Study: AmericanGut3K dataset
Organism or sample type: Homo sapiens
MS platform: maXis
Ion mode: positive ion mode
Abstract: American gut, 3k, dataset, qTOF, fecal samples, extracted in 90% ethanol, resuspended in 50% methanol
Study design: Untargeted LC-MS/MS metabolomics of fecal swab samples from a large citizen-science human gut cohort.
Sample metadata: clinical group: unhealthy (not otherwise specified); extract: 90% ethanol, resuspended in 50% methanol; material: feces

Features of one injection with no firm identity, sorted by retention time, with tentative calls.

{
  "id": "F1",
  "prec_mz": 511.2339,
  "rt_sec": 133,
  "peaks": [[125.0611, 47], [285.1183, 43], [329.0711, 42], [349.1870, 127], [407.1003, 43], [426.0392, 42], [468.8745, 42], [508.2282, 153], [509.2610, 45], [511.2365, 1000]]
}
Small ions: 125.0611 C7H9O2+. No formula scored well. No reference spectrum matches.

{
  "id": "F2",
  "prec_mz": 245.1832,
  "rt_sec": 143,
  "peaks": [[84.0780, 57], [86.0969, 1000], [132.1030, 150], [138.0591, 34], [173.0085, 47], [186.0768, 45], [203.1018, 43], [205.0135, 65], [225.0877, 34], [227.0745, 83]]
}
No formula scored well. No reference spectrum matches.

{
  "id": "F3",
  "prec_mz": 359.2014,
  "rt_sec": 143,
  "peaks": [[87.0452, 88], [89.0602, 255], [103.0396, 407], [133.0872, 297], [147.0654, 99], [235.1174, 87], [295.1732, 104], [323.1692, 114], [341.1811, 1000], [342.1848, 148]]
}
Small ions: 103.0396 C4H7O3+, 89.0602 C4H9O2+, 87.0452 C4H7O2+. Commonly read as 89.0602 (polyethylene glycol unit), though other structures fit. No formula scored well. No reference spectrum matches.
